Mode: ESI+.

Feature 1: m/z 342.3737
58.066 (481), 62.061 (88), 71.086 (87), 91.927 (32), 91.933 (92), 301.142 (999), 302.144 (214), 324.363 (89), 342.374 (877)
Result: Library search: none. No formula scored well. Fragments with one fitting formula: 71.086 C5H11+, 62.061 C2H8NO+, 58.066 C3H8N+. RT = 8.0 min

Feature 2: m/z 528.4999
57.071 (748, C4H9+), 59.061 (271), 71.086 (999, C5H11+), 85.102 (600, C6H13+), 88.113 (129), 91.928 (113), 99.118 (97, C7H15+), 101.060 (349, C5H9O2+), 111.045 (370, C6H7O2+), 129.055 (444, C6H9O3+), 147.065 (277, C6H11O4+), 311.259 (366), 329.270 (171, C19H37O4+), 511.481 (187)
Result: C32H66NO4+; most likely C32H62O4 as [M+NH4]+. No structure assigned. RT = 8.0 min.
Possible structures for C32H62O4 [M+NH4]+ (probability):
bis(11-methyldodecyl) hexanedioate, CC(C)CCCCCCCCCCOC(=O)CCCCC(=O)OCCCCCCCCCCC(C)C, p=0.16
ditridecyl hexanedioate, CCCCCCCCCCCCCOC(=O)CCCCC(=O)OCCCCCCCCCCCCC, p=0.12
something else, p=0.72

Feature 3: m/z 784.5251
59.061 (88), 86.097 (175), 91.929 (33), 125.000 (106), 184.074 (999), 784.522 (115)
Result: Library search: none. No formula scored well. Fragments with one fitting formula: 86.097 C5H12N+, 59.061 C2H7N2+. RT = 8.0 min

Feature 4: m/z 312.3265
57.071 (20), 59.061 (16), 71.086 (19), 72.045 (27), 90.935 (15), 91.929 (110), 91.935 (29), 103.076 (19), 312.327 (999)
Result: Ion formula C20H42NO+; adduct and structure open. This scan alone may not settle the call. RT = 8.0 min

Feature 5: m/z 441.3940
57.071 (156, C4H9+), 59.061 (999), 71.086 (191, C5H11+), 85.102 (81, C6H13+), 88.113 (43), 101.060 (235, C5H9O2+), 111.045 (188, C6H7O2+), 129.055 (136, C6H9O3+), 147.065 (118, C6H11O4+)
Result: C27H53O4+; most likely C27H52O4 as [M+H]+. No structure assigned. Class: Fatty Acyls. RT = 8.0 min.
Possible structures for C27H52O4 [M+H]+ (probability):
CCCCCCCCCCCCCOC(=O)CCCCC(=O)OCCCCCCCC (in silico), p=0.14
something else, p=0.86

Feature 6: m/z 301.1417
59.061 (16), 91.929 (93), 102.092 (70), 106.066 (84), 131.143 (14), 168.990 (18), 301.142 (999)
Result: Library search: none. No formula scored well. Fragments with one fitting formula: 131.143 C8H19O+, 106.066 C7H8N+, 59.061 C2H7N2+. RT = 8.0 min

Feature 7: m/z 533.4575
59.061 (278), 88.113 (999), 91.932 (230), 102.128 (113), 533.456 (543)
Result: Best ion formula, uncertain: C32H62NaO4+. This ion alone may not settle the call. Much of the strong signal is not assigned to this ion. RT = 8.1 min

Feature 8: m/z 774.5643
59.061 (124), 73.029 (57, C3H5O2+), 86.097 (231, C5H12N+), 89.060 (47), 91.931 (37), 125.000 (131, C2H6O4P+), 184.074 (999), 204.766 (30), 294.753 (33), 428.405 (38), 469.536 (33), 774.558 (65)
Result: C42H81NO9P+; most likely C42H80NO9P as [M+H]+. No structure assigned. Class: Glycerophospholipids. RT = 8.1 min

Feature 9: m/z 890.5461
86.097 (206, C5H12N+), 125.000 (118), 184.074 (999), 185.077 (39), 198.089 (46), 890.546 (122)
Result: Best ion formula, uncertain: C47H82NNaO11P+. This ion alone may not settle the call. RT = 8.1 min

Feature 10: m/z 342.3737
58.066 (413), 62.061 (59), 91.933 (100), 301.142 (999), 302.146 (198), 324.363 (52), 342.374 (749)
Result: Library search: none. No formula scored well. Fragments with one fitting formula: 62.061 C2H8NO+, 58.066 C3H8N+. RT = 8.1 min

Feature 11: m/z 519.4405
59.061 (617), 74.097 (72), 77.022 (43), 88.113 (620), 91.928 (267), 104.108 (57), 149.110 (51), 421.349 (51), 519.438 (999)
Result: Best ion formula, uncertain: C31H60NaO4+. This ion alone may not settle the call. Much of the strong signal is not assigned to this ion. RT = 8.1 min

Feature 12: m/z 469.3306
57.071 (163, C4H9+), 59.061 (182), 71.086 (198, C5H11+), 85.102 (145, C6H13+), 88.113 (132), 91.927 (70), 91.933 (167), 101.060 (75, C5H9O2+), 111.044 (145, C6H7O2+), 129.055 (54, C6H9O3+), 147.065 (55, C6H11O4+), 163.930 (39), 221.814 (36), 469.330 (999, C28H46NaO4+ precursor)
Result: Best ion formula, uncertain: C28H46NaO4+. This ion alone may not settle the call. RT = 8.2 min

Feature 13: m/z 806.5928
59.061 (49), 60.082 (53, C3H10N+), 86.097 (217, C5H12N+), 125.000 (129, C2H6O4P+), 184.074 (999)
Result: Tentatively the lipid PC 35:1;O2 (C43H84NO10P, [M+H]+). RT = 8.2 min

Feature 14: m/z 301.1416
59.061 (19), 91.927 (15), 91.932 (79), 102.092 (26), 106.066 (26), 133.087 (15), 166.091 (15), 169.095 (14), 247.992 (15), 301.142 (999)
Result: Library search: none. No formula scored well. Fragments with one fitting formula: 106.066 C7H8N+, 59.061 C2H7N2+. RT = 8.2 min

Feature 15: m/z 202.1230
173.084 (15), 174.092 (427, C11H12NO+), 175.095 (35), 202.123 (999, C13H16NO+ precursor)
Result: Tentatively 6-ethoxy-2,4-dimethylquinoline, CCOc1ccc2nc(C)cc(C)c2c1 (C13H15NO, [M+H]+). RT = 8.2 min.
Possible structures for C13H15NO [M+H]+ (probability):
6-ethoxy-2,4-dimethylquinoline, CCOc1ccc2nc(C)cc(C)c2c1, p=0.66
something else, p=0.34

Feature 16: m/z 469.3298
57.071 (94, C4H9+), 59.061 (88), 71.086 (105, C5H11+), 80.948 (22), 85.102 (76, C6H13+), 88.113 (32), 91.930 (91), 101.060 (30, C5H9O2+), 111.045 (33, C6H7O2+), 121.938 (22), 129.055 (36, C6H9O3+), 147.065 (30, C6H11O4+), 151.965 (20), 469.329 (999, C28H46NaO4+ precursor)
Result: Best ion formula, uncertain: C28H46NaO4+. This ion alone may not settle the call. RT = 8.3 min

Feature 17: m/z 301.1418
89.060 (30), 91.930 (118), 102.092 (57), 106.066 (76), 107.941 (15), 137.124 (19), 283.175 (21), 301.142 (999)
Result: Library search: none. No formula scored well. Fragments with one fitting formula: 106.066 C7H8N+, 89.060 C4H9O2+. Possible markers: 89.060 (polyethylene glycol unit). RT = 8.4 min

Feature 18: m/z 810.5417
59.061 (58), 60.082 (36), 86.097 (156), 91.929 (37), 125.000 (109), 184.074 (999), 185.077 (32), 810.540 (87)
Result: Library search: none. No formula scored well. Fragments with one fitting formula: 86.097 C5H12N+, 59.061 C2H7N2+. RT = 8.4 min

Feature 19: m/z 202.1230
173.084 (15), 174.092 (434, C11H12NO+), 175.095 (33), 202.123 (999, C13H16NO+ precursor)
Result: Tentatively 6-ethoxy-2,4-dimethylquinoline, CCOc1ccc2nc(C)cc(C)c2c1 (C13H15NO, [M+H]+). RT = 8.4 min.
Possible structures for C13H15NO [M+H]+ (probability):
6-ethoxy-2,4-dimethylquinoline, CCOc1ccc2nc(C)cc(C)c2c1, p=0.66
something else, p=0.34

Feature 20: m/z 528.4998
57.071 (380, C4H9+), 59.061 (999), 71.086 (535, C5H11+), 85.102 (333, C6H13+), 88.113 (59), 101.060 (196, C5H9O2+), 111.045 (186, C6H7O2+), 129.055 (220, C6H9O3+), 147.066 (164, C6H11O4+), 205.098 (77), 311.259 (222), 329.270 (77, C19H37O4+), 471.395 (65), 511.476 (83, C32H63O4+)
Result: C32H66NO4+; most likely C32H62O4 as [M+NH4]+. No structure assigned. RT = 8.4 min.
Possible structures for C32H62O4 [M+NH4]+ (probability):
bis(11-methyldodecyl) hexanedioate, CC(C)CCCCCCCCCCOC(=O)CCCCC(=O)OCCCCCCCCCCC(C)C, p=0.16
ditridecyl hexanedioate, CCCCCCCCCCCCCOC(=O)CCCCC(=O)OCCCCCCCCCCCCC, p=0.12
something else, p=0.72

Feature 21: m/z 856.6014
86.097 (439, C5H12N+), 91.930 (343), 101.054 (37), 125.000 (60), 146.982 (164, C2H5NaO4P+), 184.074 (999), 259.170 (72), 330.018 (41), 516.182 (53), 526.551 (44), 673.539 (476), 674.536 (86, C39H73NNaO6+), 815.130 (46), 856.608 (304, C45H88NNaO10P+ precursor)
Result: Best ion formula, uncertain: C45H88NNaO10P+. This ion alone may not settle the call. RT = 8.6 min

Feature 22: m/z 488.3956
57.071 (522, C4H9+), 67.055 (72, C5H7+), 109.102 (123, C8H13+), 127.112 (469, C8H15O+), 327.253 (999, C19H35O4+), 328.257 (129)
Result: Best ion formula, uncertain: C27H54NO6+. RT = 8.6 min

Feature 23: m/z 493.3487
54.929 (9), 57.071 (180, C4H9+), 59.061 (6), 67.055 (23, C5H7+), 91.930 (26), 102.129 (10), 109.102 (40, C8H13+), 127.112 (185, C8H15O+), 128.115 (10), 327.254 (184), 328.257 (36), 349.235 (132, C19H34NaO4+), 350.240 (11), 493.351 (999, C27H50NaO6+ precursor)
Result: Best ion formula, uncertain: C27H50NaO6+. RT = 8.6 min

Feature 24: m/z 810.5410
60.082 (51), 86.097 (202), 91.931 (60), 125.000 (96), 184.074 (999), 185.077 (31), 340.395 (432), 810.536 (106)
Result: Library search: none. No formula scored well. Fragments with one fitting formula: 86.097 C5H12N+, 60.082 C3H10N+. RT = 8.7 min

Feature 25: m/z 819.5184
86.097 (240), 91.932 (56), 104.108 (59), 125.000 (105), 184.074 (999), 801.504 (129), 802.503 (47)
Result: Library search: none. No formula scored well. Fragments with one fitting formula: 104.108 C5H14NO+, 86.097 C5H12N+. RT = 8.7 min

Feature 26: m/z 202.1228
173.083 (15), 174.092 (450, C11H12NO+), 175.095 (39), 202.123 (999, C13H16NO+ precursor)
Result: Tentatively 6-ethoxy-2,4-dimethylquinoline, CCOc1ccc2nc(C)cc(C)c2c1 (C13H15NO, [M+H]+). Class: Quinolines and derivatives. RT = 8.7 min.
Possible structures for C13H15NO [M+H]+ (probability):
6-ethoxy-2,4-dimethylquinoline, CCOc1ccc2nc(C)cc(C)c2c1, p=0.67
something else, p=0.33

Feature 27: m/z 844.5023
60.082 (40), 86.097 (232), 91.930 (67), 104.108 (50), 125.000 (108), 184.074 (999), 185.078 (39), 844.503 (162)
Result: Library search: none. No formula scored well. Fragments with one fitting formula: 104.108 C5H14NO+, 86.097 C5H12N+. RT = 8.7 min

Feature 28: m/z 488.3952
57.071 (481, C4H9+), 67.055 (53, C5H7+), 109.102 (104, C8H13+), 127.112 (409, C8H15O+), 327.253 (999, C19H35O4+), 328.257 (124)
Result: Best ion formula, uncertain: C27H54NO6+. RT = 8.7 min

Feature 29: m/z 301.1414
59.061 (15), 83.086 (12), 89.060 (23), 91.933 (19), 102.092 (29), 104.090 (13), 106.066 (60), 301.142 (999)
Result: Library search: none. Candidate ion formulas, none certain: C14H17N6O2+ 0.09. Fragments with one fitting formula: 106.066 C7H8N+, 89.060 C4H9O2+, 83.086 C6H11+, 59.061 C2H7N2+. Possible markers: 89.060 (polyethylene glycol unit). RT = 8.7 min

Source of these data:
Source: Homo sapiens
Acquired on: Q-Exactive
Preparation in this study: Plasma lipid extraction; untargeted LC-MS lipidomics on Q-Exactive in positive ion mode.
Method: positive mode LC-MS, Q-Exactive
Material: plasma
Clinical group: early-stage lung cancer
Dataset: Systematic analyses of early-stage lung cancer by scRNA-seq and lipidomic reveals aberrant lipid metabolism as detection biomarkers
